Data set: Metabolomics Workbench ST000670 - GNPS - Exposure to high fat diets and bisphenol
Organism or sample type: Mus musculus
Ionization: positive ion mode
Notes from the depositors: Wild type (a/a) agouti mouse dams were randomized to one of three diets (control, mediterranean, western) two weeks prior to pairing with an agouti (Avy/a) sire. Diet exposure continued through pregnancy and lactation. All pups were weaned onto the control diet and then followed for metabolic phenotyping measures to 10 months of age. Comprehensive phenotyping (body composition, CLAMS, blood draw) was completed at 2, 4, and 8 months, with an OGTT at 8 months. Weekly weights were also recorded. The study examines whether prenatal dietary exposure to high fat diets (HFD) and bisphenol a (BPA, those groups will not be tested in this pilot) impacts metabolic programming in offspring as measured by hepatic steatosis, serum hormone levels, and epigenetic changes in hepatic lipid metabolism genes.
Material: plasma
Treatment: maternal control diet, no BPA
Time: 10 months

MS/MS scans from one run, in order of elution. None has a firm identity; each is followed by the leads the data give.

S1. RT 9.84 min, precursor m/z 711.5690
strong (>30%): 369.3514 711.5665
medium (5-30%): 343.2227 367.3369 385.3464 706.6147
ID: Likely the lipid CE 20:4;O (C47H76O3, [M+Na]+). Estimated probability 0.81.
Peaks: 711.5665 precursor; 367.3369 C27H43+; 343.2227 C20H32NaO3+

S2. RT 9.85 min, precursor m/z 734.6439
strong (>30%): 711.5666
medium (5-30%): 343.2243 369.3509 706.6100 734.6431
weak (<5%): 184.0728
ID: Ion formula probably C49H84NO3+. Some main peaks are unassigned, so the spectrum may be mixed.

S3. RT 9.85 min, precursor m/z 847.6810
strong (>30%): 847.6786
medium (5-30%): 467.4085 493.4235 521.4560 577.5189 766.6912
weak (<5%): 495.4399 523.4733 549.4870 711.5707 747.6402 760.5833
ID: Ion formula probably C53H92NaO6+. A better scan would help confirm this. Estimated probability 0.77.

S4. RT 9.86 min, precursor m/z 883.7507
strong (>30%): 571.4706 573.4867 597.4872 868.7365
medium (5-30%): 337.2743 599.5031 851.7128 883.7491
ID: Composition C55H99N2O6+; not identified further. This ion alone may not settle the call. Estimated probability 0.94.
Peaks: 883.7491 precursor; 337.2743 C21H37O3+

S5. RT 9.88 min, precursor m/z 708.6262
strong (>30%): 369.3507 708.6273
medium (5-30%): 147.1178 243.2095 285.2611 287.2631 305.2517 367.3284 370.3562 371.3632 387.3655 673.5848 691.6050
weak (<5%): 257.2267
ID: [M+NH4]+ of C47H78O3; a weak lead is CCCc1oc(CCCCCCCCCCC(=O)OC2CCC3(C)C(=CCC4C3CCC3(C)C(C(C)CCCC(C)C)CCC43)C2)c(C)c1C or something close to it. Estimated probability 0.52.
Peaks: 708.6273 precursor; 691.6050 C47H79O3+ loss of NH3; 387.3655 C27H47O+; 369.3507 C27H45+; 257.2267 C19H29+; 243.2095 C18H27+; 147.1178 C11H15+

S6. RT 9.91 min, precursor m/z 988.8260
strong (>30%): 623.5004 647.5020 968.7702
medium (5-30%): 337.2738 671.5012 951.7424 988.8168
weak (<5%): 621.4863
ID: Ion formula probably C64H110NO6+. Some main peaks are unassigned, so the spectrum may be mixed.

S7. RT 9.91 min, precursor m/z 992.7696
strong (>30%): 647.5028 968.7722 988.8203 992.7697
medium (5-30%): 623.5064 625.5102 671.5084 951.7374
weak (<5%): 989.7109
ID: Composition C65H102NO6+; not identified further.

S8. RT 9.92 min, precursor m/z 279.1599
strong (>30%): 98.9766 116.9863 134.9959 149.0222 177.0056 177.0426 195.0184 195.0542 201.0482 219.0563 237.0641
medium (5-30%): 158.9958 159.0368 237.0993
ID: C16H23O4+; most likely C16H22O4 as [M+H]+. No structure assigned. Some main peaks are unassigned, so the spectrum may be mixed.

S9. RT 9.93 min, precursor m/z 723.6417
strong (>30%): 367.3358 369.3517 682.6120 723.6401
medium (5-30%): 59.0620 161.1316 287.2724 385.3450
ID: Ion formula probably C47H83N2O3+. This ion alone may not settle the call. Estimated probability 0.72.
Peaks: 723.6401 precursor; 682.6120 C45H80NO3+ loss of C2H3N; 369.3517 C27H45+; 367.3358 C27H43+; 287.2724 C21H35+; 161.1316 C12H17+

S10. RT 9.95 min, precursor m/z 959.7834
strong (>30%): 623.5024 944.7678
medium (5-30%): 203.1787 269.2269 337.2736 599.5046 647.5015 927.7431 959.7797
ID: Ion formula probably C61H103N2O6+. This ion alone may not settle the call. Estimated probability 0.71.
Peaks: 959.7797 precursor; 337.2736 C21H37O3+; 269.2269 C20H29+; 203.1787 C15H23+

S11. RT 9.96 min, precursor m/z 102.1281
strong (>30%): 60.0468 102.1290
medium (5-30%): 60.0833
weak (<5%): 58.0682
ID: Ion formula probably C6H16N+.

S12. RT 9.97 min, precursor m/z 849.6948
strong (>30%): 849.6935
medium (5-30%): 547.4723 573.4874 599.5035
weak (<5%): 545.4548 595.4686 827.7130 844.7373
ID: Ion formula probably C53H94NaO6+. Estimated probability 0.67.

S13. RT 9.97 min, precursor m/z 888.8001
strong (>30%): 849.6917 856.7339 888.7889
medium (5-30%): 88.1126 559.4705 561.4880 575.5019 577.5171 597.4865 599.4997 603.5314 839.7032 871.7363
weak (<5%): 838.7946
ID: Ion formula probably C56H106NO6+.

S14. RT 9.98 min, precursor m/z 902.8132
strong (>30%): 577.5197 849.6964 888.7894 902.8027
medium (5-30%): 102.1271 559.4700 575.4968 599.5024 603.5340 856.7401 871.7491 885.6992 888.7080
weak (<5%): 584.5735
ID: Ion formula probably C57H108NO6+.

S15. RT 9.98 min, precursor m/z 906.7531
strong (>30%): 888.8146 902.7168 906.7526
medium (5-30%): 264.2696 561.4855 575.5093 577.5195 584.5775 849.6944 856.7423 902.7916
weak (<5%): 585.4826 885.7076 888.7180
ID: Ion formula probably C58H100NO6+. Some main peaks are unassigned, so the spectrum may be mixed.

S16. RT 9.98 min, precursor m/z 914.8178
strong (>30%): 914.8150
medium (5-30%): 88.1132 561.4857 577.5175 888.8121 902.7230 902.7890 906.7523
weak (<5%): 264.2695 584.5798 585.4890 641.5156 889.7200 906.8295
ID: Ion formula probably C58H108NO6+. Estimated probability 0.75.
Peaks: 914.8150 precursor; 585.4890 C38H65O4+; 584.5798 C40H74NO+; 577.5175 C37H69O4+; 561.4857 C36H65O4+; 264.2695 C18H34N+

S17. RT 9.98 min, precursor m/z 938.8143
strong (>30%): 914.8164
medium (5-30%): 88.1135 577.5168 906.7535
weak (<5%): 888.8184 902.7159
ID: Ion formula probably C60H108NO6+.

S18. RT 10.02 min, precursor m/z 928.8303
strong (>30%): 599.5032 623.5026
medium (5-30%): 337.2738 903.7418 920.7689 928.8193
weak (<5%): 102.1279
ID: Ion formula probably C59H110NO6+.
Peaks: 599.5032 C39H67O4+; 337.2738 C21H37O3+

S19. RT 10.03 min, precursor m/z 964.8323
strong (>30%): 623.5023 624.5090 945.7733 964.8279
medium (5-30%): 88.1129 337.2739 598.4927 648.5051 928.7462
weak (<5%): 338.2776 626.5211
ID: Ion formula probably C62H110NO6+. Likely class: Glycerolipids. Estimated probability 0.80.
Peaks: 964.8279 precursor; 623.5023 C41H67O4+; 337.2739 C21H37O3+

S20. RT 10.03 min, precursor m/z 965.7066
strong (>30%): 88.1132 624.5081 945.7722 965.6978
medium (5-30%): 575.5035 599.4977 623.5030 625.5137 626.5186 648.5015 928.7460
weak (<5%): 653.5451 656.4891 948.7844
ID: Ion formula probably C61H98KO6+. This ion alone may not settle the call.

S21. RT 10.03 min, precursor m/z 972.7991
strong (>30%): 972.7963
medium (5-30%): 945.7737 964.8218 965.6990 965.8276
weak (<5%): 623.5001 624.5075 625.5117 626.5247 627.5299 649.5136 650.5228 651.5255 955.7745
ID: Composition C63H106NO6+; not identified further.

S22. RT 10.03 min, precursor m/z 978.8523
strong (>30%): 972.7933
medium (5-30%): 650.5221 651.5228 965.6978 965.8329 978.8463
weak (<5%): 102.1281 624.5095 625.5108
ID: Ion formula probably C63H112NO6+. Some main peaks are unassigned, so the spectrum may be mixed.

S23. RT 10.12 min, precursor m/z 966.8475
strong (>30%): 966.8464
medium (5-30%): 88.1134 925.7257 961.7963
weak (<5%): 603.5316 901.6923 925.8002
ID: Ion formula probably C62H112NO6+.

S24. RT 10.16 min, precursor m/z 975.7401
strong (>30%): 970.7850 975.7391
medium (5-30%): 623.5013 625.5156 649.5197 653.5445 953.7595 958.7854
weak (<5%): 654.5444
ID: Ion formula probably C63H100NaO6+.

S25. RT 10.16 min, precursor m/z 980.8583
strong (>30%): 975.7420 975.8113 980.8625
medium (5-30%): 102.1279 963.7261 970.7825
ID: Ion formula probably C63H114NO6+. A better scan would help confirm this. Some main peaks are unassigned, so the spectrum may be mixed.

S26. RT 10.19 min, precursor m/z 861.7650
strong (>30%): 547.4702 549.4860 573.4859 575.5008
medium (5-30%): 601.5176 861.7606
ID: Ion formula probably C53H101N2O6+. This ion alone may not settle the call. Estimated probability 0.82.

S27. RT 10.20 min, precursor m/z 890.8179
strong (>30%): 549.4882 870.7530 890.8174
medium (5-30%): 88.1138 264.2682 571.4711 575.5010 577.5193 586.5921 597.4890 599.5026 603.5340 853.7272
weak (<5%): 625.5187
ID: Ion formula probably C56H108NO6+.

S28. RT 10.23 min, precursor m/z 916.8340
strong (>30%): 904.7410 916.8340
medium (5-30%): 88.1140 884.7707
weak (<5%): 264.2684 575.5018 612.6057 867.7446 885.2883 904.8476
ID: Ion formula probably C58H110NO6+. A better scan would help confirm this.

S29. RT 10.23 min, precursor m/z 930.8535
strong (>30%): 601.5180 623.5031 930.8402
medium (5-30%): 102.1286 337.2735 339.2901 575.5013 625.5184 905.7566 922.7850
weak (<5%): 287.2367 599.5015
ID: Ion formula probably C59H112NO6+. Estimated probability 0.69.
Peaks: 930.8402 precursor; 601.5180 C39H69O4+; 575.5013 C37H67O4+; 339.2901 C21H39O3+; 337.2735 C21H37O3+; 287.2367 C20H31O+
